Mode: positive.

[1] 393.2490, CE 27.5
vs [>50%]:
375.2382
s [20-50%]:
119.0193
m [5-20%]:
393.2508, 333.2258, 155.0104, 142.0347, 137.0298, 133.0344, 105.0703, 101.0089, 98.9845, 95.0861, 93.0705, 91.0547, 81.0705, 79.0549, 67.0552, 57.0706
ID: Formula candidates: C19H37O8+ 0.89. If right, neutral C19H36O8, [M+H]+. Assuming C19H37O8+: assigned ions: 375.2382 C19H35O7+, 105.0703 C8H9+, 95.0861 C7H11+, 93.0705 C7H9+, 91.0547 C7H7+, 81.0705 C6H9+, 79.0549 C6H7+, 67.0552 C5H7+, 57.0706 C4H9+. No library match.

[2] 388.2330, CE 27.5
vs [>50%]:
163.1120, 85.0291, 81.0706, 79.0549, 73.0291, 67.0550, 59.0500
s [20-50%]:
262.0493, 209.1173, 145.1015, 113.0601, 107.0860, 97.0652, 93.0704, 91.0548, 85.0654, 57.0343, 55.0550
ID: Best ion formula, uncertain: C19H34NO7+. Estimated probability 0.81.
Annotated peaks: 55.0550 C4H7+; 57.0343 C3H5O+; 59.0500 C3H7O+; 67.0550 C5H7+; 73.0291 C3H5O2+; 79.0549 C6H7+; 81.0706 C6H9+; 85.0291 C4H5O2+; 85.0654 C5H9O+; 91.0548 C7H7+; 93.0704 C7H9+; 97.0652 C6H9O+; 107.0860 C8H11+; 113.0601 C6H9O2+; 145.1015 C11H13+; 163.1120 C11H15O+; 209.1173 C12H17O3+

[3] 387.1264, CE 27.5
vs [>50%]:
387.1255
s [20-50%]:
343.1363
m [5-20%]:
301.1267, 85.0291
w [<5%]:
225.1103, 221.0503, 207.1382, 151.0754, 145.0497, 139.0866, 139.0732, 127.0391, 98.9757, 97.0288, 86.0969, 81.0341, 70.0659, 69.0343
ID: Mass differences fit C3H2O3 to 301.1267. Small ions: 139.0866 C7H11N2O+, 127.0391 C6H7O3+, 97.0288 C5H5O2+, 86.0969 C5H12N+, 85.0291 C4H5O2+, 81.0341 C5H5O+. Formula: undetermined. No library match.

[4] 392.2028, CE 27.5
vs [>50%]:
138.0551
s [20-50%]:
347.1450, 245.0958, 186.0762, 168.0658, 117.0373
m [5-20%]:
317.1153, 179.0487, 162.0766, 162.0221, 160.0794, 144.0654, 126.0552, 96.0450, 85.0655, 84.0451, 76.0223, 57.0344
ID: Mass differences fit C2H7N to 347.1450. Small ions: 168.0658 C8H10NO3+, 162.0766 C6H12NO4+, 138.0551 C7H8NO2+, 126.0552 C6H8NO2+, 96.0450 C5H6NO+, 85.0655 C5H9O+, 84.0451 C4H6NO+. Formula: undetermined. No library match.

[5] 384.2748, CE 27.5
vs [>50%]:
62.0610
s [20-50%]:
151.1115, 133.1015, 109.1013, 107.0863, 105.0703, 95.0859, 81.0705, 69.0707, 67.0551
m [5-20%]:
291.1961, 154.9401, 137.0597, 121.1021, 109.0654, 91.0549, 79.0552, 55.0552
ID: Best ion formula, uncertain: C21H38NO5+. Estimated probability 0.77.
Annotated peaks: 55.0552 C4H7+; 62.0610 C2H8NO+; 67.0551 C5H7+; 69.0707 C5H9+; 79.0552 C6H7+; 81.0705 C6H9+; 91.0549 C7H7+; 95.0859 C7H11+; 105.0703 C8H9+; 107.0863 C8H11+; 109.0654 C7H9O+; 109.1013 C8H13+; 121.1021 C9H13+; 133.1015 C10H13+; 137.0597 C8H9O2+; 151.1115 C10H15O+; 291.1961 C18H27O3+ (C3H11NO2 lost)

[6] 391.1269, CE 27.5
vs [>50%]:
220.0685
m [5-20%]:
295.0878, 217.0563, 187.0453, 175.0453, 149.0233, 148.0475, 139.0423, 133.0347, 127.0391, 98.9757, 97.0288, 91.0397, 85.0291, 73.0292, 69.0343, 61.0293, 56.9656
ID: Small ions: 149.0233 C8H5O3+, 127.0391 C6H7O3+, 97.0288 C5H5O2+, 91.0397 C3H7O3+, 85.0291 C4H5O2+. Formula: undetermined. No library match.

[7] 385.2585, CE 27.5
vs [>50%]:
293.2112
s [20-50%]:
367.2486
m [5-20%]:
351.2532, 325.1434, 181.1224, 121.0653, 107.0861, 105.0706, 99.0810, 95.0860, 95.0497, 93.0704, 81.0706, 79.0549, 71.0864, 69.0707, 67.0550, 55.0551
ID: A weak lead: MG 18:3;O2, C21H36O6, [M+H]+. Estimated probability 0.57.
Annotated peaks: 55.0551 C4H7+; 67.0550 C5H7+; 69.0707 C5H9+; 71.0864 C5H11+; 79.0549 C6H7+; 81.0706 C6H9+; 93.0704 C7H9+; 95.0497 C6H7O+; 95.0860 C7H11+; 99.0810 C6H11O+; 105.0706 C8H9+; 107.0861 C8H11+; 121.0653 C8H9O+; 181.1224 C11H17O2+; 293.2112 C18H29O3+ (C3H8O3 lost); 367.2486 C21H35O5+ (H2O lost)

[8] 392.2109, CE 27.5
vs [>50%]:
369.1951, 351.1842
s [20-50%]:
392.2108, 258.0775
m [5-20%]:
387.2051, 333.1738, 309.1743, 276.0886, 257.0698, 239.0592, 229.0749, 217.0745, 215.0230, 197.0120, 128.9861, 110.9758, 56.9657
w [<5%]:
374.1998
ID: Reads as calcium adduct ion (CaC17H37N2O3Cl+). Estimated probability 0.60.

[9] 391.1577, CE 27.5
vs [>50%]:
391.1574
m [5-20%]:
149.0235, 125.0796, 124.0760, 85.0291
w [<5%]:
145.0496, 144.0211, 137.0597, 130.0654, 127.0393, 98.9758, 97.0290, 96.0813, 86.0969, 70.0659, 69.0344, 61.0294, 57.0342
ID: Small ions: 130.0654 C9H8N+, 127.0393 C6H7O3+, 124.0760 C7H10NO+, 97.0290 C5H5O2+, 96.0813 C6H10N+, 86.0969 C5H12N+, 85.0291 C4H5O2+, 57.0342 C3H5O+. Formula: undetermined. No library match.

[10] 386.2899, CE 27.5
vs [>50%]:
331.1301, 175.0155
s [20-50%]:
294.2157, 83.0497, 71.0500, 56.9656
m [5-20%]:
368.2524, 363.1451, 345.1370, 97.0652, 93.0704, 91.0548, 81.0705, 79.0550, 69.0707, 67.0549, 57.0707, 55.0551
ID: Best ion formula, uncertain: C21H40NO5+. Much of the strong signal is not assigned to this ion.

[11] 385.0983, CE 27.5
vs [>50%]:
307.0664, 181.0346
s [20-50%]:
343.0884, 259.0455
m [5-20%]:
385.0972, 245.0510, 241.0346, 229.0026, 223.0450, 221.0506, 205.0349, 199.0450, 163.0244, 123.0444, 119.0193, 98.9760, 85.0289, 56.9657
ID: Mass differences fit C2H2O to 343.0884, C6H10O5 to 223.0450, C6H12O6 to 205.0349. Small ions: 123.0444 C7H7O2+, 85.0289 C4H5O2+. Formula: undetermined. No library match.

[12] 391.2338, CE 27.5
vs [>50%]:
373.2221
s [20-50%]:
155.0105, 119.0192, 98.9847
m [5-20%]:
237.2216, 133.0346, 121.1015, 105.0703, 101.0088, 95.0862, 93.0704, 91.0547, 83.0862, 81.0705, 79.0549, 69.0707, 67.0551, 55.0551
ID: Small ions: 121.1015 C9H13+, 105.0703 C8H9+, 95.0862 C7H11+, 93.0704 C7H9+, 91.0547 C7H7+, 83.0862 C6H11+, 81.0705 C6H9+, 79.0549 C6H7+. Formula: undetermined. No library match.

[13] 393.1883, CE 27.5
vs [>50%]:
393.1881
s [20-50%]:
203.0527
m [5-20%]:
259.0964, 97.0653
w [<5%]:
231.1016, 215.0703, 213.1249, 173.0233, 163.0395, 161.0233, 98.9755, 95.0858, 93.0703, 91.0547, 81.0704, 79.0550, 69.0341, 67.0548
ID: Best ion formula, uncertain: C19H30NaO7+. Estimated probability 0.83.
Annotated peaks: 67.0548 C5H7+; 69.0341 C4H5O+; 79.0550 C6H7+; 81.0704 C6H9+; 91.0547 C7H7+; 93.0703 C7H9+; 95.0858 C7H11+; 97.0653 C6H9O+; 161.0233 C9H5O3+; 163.0395 C9H7O3+; 203.0527 C6H12NaO6+; 213.1249 C13H18NaO+; 215.0703 C13H11O3+; 393.1881 precursor

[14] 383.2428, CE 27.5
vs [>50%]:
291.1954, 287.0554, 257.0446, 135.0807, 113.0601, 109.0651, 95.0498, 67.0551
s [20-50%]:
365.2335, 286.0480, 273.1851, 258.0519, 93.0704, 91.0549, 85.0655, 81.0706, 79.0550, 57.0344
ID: Likely formula C21H34O6 ([M+H]+, ion C21H35O6+). Estimated probability 0.73.
Annotated peaks: 57.0344 C3H5O+; 67.0551 C5H7+; 79.0550 C6H7+; 81.0706 C6H9+; 85.0655 C5H9O+; 91.0549 C7H7+; 93.0704 C7H9+; 95.0498 C6H7O+; 109.0651 C7H9O+; 113.0601 C6H9O2+; 135.0807 C9H11O+; 273.1851 C18H25O2+; 291.1954 C18H27O3+ (C3H8O3 lost); 365.2335 C21H33O5+ (H2O lost)

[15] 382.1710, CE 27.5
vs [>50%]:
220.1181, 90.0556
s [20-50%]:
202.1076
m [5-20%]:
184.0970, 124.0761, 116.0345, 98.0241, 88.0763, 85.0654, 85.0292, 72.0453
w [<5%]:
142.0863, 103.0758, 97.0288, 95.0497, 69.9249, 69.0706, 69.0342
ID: [M+H]+ of C15H27NO10; a weak lead is CC(C)(COC1OC(CO)C(O)C(O)C1O)C(O)C(=O)NCCC(=O)O or something close to it. Likely class: Fatty Acyls. Estimated probability 0.66.
Chance of each structure for C15H27NO10 [M+H]+: CC(C)(COC1OC(CO)C(O)C(O)C1O)C(O)C(=O)NCCC(=O)O, p=22%; none of these, p=78%
Annotated peaks: 72.0453 C3H6NO+; 85.0292 C4H5O2+; 85.0654 C5H9O+; 88.0763 C4H10NO+; 90.0556 C3H8NO2+; 98.0241 C4H4NO2+; 116.0345 C4H6NO3+; 124.0761 C7H10NO+; 142.0863 C7H12NO2+; 184.0970 C9H14NO3+; 202.1076 C9H16NO4+; 220.1181 C9H18NO5+

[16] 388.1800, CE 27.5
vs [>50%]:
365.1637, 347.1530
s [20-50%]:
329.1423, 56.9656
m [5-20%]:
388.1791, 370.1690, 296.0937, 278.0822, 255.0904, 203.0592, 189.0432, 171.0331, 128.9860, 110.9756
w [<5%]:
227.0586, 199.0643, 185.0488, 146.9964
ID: Reads as calcium adduct ion (CaC17H33N2O3Cl+). Estimated probability 0.50.

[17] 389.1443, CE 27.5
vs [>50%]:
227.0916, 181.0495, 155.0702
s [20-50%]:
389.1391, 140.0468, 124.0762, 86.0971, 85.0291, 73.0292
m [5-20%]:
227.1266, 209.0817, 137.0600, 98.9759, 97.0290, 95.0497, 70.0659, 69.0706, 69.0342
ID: Mass differences fit C6H10O5 to 227.0916, C6H12O6 to 209.0817. Small ions: 124.0762 C7H10NO+, 97.0290 C5H5O2+, 95.0497 C6H7O+, 86.0971 C5H12N+, 85.0291 C4H5O2+, 69.0706 C5H9+, 69.0342 C4H5O+. Possible markers: 86.0971 (leucine or isoleucine immonium). Formula: undetermined. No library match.

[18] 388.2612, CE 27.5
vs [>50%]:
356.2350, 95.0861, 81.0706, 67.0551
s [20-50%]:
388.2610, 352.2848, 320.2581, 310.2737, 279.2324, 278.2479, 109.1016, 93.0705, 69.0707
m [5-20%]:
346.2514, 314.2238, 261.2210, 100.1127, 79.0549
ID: Mass differences fit CH4O to 356.2350, HCl to 352.2848, C2H2O to 346.2514. Small ions: 109.1016 C8H13+, 100.1127 C6H14N+, 95.0861 C7H11+, 93.0705 C7H9+, 81.0706 C6H9+, 79.0549 C6H7+. Formula candidates: C20H39NO4P+ 0.13. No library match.

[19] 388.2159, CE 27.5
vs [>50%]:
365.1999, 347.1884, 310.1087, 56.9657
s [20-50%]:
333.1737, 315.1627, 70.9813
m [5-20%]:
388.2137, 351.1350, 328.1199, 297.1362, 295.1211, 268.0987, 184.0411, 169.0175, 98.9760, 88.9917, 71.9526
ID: Reads as calcium adduct ion (CaC18H37N2O2Cl+). Estimated probability 0.54.

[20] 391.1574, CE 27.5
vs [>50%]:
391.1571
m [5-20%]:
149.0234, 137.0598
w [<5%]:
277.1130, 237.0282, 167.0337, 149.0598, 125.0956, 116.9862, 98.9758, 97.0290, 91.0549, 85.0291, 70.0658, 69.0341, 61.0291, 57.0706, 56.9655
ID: Small ions: 149.0234 C8H5O3+, 97.0290 C5H5O2+, 91.0549 C7H7+, 85.0291 C4H5O2+, 70.0658 C4H8N+, 69.0341 C4H5O+. Possible markers: 149.0234 (phthalate), 70.0658 (proline immonium). Formula: undetermined. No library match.

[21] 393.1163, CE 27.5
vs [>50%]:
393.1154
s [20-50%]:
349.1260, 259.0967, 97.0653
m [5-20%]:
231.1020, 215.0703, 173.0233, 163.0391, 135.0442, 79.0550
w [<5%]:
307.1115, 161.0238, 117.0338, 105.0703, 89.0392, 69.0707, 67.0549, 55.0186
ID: Small ions: 105.0703 C8H9+, 97.0653 C6H9O+, 67.0549 C5H7+. Formula candidates: C17H22NaO9+ 0.21; C23H21O4S+ 0.11. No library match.

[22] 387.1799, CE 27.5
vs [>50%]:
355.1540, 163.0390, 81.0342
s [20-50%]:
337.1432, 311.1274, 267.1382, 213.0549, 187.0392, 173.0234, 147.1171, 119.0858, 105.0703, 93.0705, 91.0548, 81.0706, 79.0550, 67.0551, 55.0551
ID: Best ion formula, uncertain: C22H27O6+. Estimated probability 0.63.
Annotated peaks: 55.0551 C4H7+; 67.0551 C5H7+; 79.0550 C6H7+; 81.0342 C5H5O+; 81.0706 C6H9+; 91.0548 C7H7+; 93.0705 C7H9+; 105.0703 C8H9+; 119.0858 C9H11+; 147.1171 C11H15+; 163.0390 C9H7O3+; 187.0392 C11H7O3+; 213.0549 C13H9O3+; 267.1382 C18H19O2+; 355.1540 C21H23O5+ (CH4O lost)

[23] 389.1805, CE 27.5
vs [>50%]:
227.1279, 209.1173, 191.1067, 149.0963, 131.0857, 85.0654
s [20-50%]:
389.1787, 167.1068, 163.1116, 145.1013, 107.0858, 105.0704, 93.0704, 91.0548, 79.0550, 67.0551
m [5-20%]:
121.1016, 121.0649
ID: Mass differences fit C6H10O5 to 227.1279, C6H12O6 to 209.1173. Small ions: 149.0963 C10H13O+, 145.1013 C11H13+, 131.0857 C10H11+, 121.1016 C9H13+, 121.0649 C8H9O+, 107.0858 C8H11+, 105.0704 C8H9+, 93.0704 C7H9+, 91.0548 C7H7+, 85.0654 C5H9O+. Possible markers: 91.0548 (benzyl or tropylium). Formula: undetermined. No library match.

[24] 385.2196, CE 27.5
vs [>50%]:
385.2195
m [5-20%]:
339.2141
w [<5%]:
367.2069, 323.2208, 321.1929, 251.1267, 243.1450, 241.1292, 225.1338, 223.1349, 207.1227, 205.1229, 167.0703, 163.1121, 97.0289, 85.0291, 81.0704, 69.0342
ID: Mass differences fit CH2O2 to 339.2141. Small ions: 163.1121 C11H15O+, 97.0289 C5H5O2+, 85.0291 C4H5O2+, 81.0704 C6H9+, 69.0342 C4H5O+. Formula: undetermined. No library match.

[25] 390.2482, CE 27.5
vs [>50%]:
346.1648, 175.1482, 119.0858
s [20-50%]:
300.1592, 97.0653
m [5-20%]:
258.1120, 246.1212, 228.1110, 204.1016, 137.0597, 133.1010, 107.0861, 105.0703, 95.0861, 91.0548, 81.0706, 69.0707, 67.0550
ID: Small ions: 119.0858 C9H11+, 107.0861 C8H11+, 105.0703 C8H9+, 97.0653 C6H9O+, 95.0861 C7H11+, 91.0548 C7H7+, 81.0706 C6H9+. Formula: undetermined. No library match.

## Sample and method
Organism listed for the study: Boehmeria nivea
Instrument: Q Exactive
Project: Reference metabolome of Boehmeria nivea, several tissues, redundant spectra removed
